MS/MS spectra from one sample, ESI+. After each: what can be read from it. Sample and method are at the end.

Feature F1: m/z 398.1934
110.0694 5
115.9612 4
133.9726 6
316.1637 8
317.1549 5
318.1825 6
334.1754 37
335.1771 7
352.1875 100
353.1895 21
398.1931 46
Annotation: Ranked ion formulas (unconfirmed): C21H29NNaO5+ (score 0.12, explains 63%). Losses from the precursor: CH2O2 to 352.1875, CH2O2 + H2O to 334.1754. RT = 152 s

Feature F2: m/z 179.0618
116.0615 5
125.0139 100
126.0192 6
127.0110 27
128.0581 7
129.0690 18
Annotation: The ion is C11H12Cl+. A better scan would help confirm this. RT = 171 s

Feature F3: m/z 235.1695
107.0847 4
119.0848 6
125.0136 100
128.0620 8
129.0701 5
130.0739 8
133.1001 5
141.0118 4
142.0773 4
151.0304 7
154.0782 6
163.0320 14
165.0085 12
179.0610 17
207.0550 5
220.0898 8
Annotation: Ion formula probably C15H23O2+. The call may need more than this one scan. Much of the strong signal is not assigned to this ion. RT = 175 s

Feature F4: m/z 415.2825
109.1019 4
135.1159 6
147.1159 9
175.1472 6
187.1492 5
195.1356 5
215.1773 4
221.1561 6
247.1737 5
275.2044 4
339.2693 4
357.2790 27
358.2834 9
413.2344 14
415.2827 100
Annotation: Likely Deoxycholic acid, CC(CCC(=O)O)C1CCC2C3CCC4CC(O)CCC4(C)C3CC(O)C12C or a close isomer (C24H40O4, [M+Na]+). Estimated probability 0.84. RT = 360 s.
Ranked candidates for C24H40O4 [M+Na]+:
  Deoxycholic acid, CC(CCC(=O)O)C1CCC2C3CCC4CC(O)CCC4(C)C3CC(O)C12C, p=0.32
  CC(CCC(=O)O)C1CCC2C3CCC4CC(O)CCC4(C)C3C(O)CC12C, p=0.08
  CC(CCC(=O)O)C1CC(O)C2C3CCC4CC(O)CCC4(C)C3CCC12C, p=0.04
  Avideoxycholic acid, CC(CCC(=O)O)C1C(O)CC2C3CCC4CC(O)CCC4(C)C3CCC21C, p=0.04
  1beta,3alpha-Dihydroxy-5beta-cholan-24-oic Acid, CC(CCC(=O)O)C1CCC2C3CCC4CC(O)CC(O)C4(C)C3CCC12C, p=0.03
  none of these, p=0.49
Assigned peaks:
  415.2827: C24H40NaO4+ precursor
  357.2790: C24H37O2+ (loss of H3NaO2)
  195.1356: C10H20NaO2+
  175.1472: C13H19+
  147.1159: C11H15+
  135.1159: C10H15+

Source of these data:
Organism: Mus musculus
Mass spectrometer: maXis
Study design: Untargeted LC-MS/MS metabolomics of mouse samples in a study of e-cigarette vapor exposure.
Extract: methanol
Method: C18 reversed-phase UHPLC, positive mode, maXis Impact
Title: SEED - - E-cig
